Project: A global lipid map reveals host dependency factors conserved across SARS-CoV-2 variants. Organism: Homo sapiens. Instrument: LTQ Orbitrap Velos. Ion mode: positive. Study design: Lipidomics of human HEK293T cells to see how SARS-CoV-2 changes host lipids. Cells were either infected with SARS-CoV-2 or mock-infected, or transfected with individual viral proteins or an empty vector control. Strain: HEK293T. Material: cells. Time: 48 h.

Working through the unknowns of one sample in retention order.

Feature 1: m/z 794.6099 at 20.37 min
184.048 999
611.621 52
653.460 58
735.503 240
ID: Ion formula probably C46H85NO7P+.

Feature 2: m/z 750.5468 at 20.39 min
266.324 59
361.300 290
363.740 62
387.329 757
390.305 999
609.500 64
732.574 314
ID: Ion formula C43H77NO7P+; adduct and structure open. This scan alone may not settle the call.

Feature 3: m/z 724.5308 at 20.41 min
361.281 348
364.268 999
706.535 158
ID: Ion formula C41H75NO7P+; adduct and structure open. This scan alone may not settle the call.

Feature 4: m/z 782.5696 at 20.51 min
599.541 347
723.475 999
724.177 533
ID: Ion formula probably C42H82NNaO8P+. This scan alone may not settle the call.

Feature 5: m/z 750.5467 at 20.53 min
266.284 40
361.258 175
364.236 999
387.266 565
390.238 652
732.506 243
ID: Ion formula probably C43H77NO7P+.

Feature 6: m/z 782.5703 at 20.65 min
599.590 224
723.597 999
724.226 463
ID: Ion formula probably C42H82NNaO8P+.

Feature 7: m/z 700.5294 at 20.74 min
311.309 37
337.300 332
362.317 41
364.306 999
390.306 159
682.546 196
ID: Ion formula C39H75NO7P+; adduct and structure open. This scan alone may not settle the call.

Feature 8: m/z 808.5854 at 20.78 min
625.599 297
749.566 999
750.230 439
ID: Ion formula C44H84NNaO8P+; adduct and structure open. This scan alone may not settle the call.

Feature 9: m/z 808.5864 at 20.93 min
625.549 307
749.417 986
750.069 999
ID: Ion formula probably C44H84NNaO8P+. This scan alone may not settle the call. Much of the strong signal is not assigned to this ion.

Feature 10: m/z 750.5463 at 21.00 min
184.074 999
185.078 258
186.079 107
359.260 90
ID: Ion formula probably C43H77NO7P+. Likely class: Glycerophospholipids.
Peak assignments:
- m/z 359.260 C23H35O3+
- m/z 184.074 C5H15NO4P+

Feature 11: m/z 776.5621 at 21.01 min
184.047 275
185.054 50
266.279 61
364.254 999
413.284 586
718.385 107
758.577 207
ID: Ion formula probably C45H79NO7P+.
Peak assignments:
- m/z 413.284 C23H42O4P+

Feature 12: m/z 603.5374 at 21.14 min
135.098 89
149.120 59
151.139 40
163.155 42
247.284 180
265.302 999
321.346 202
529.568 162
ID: Ion formula C39H71O4+; adduct and structure open. This scan alone may not settle the call. Much of the strong signal is not assigned to this ion.

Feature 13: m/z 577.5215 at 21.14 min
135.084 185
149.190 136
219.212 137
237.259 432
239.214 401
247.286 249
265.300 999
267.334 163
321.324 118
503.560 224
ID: Ion formula probably C37H69O4+. Much of the strong signal is not assigned to this ion.

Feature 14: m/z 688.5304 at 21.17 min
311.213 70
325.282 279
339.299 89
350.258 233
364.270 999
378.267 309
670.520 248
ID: Ion formula probably C38H75NO7P+. This scan alone may not settle the call.

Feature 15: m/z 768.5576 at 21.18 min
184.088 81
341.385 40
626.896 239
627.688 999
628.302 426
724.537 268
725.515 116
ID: Ion formula probably C43H79NO8P+. Much of the strong signal is not assigned to this ion.

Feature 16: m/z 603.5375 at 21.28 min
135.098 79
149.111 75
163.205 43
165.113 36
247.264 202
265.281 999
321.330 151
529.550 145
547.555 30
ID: Ion formula probably C39H71O4+. This scan alone may not settle the call. Much of the strong signal is not assigned to this ion.

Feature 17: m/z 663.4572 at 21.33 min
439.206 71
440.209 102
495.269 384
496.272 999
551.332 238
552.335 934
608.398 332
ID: Likely Tris(2,4-di-tert-butylphenyl)phosphate, CC(C)(C)c1ccc(OP(=O)(Oc2ccc(C(C)(C)C)cc2C(C)(C)C)Oc2ccc(C(C)(C)C)cc2C(C)(C)C)c(C(C)(C)C)c1 (C42H63O4P, [M+H]+).

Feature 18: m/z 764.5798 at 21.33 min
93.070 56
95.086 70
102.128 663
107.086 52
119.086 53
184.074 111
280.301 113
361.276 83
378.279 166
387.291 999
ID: Low-mass fragments fit 119.086 C9H11+, 107.086 C8H11+, 102.128 C6H16N+, 95.086 C7H11+, 93.070 C7H9+.

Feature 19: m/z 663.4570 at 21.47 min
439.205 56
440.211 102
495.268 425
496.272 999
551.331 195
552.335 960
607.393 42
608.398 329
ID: Likely Tris(2,4-di-tert-butylphenyl)phosphate, CC(C)(C)c1ccc(OP(=O)(Oc2ccc(C(C)(C)C)cc2C(C)(C)C)Oc2ccc(C(C)(C)C)cc2C(C)(C)C)c(C(C)(C)C)c1 (C42H63O4P, [M+H]+).

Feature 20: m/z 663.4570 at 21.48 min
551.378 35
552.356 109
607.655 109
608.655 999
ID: Ion formula C42H64O4P+; adduct and structure open. This scan alone may not settle the call. Much of the strong signal is not assigned to this ion.

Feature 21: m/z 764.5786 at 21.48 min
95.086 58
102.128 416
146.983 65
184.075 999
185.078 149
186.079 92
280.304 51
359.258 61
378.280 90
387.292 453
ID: Low-mass fragments fit 102.128 C6H16N+, 95.086 C7H11+.

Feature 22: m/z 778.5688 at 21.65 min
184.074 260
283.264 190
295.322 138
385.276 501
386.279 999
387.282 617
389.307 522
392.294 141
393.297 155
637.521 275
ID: Ion formula probably C45H79NO7P+. The selected precursor is its M+2 isotope peak.

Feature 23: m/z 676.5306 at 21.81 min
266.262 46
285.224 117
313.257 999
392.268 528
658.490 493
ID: Ion formula probably C37H75NO7P+. This scan alone may not settle the call.

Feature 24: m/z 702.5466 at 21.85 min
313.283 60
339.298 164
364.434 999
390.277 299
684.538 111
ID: Ion formula probably C39H77NO7P+. Much of the strong signal is not assigned to this ion.

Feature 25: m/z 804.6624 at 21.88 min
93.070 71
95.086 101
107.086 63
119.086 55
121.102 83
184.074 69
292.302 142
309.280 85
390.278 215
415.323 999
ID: Low-mass fragments fit 121.102 C9H13+, 119.086 C9H11+, 107.086 C8H11+, 95.086 C7H11+, 93.070 C7H9+.

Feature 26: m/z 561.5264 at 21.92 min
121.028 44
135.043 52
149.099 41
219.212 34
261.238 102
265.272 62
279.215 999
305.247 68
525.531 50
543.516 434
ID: Ion formula probably C37H69O3+. This scan alone may not settle the call. Much of the strong signal is not assigned to this ion.

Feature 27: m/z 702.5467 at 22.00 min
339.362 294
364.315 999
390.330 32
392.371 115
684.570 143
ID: Ion formula probably C39H77NO7P+. Likely class: Glycerophospholipids. This scan alone may not settle the call.

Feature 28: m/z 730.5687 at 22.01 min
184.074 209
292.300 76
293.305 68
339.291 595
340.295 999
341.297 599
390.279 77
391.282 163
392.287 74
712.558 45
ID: Ion formula probably C41H79NO7P+. The selected precursor is its M+2 isotope peak.

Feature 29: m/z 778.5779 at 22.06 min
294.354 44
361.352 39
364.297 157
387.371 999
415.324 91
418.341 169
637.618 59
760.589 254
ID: Ion formula probably C45H81NO7P+.

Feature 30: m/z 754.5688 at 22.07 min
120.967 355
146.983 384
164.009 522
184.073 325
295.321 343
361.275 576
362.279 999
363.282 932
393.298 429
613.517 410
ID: Unknown.
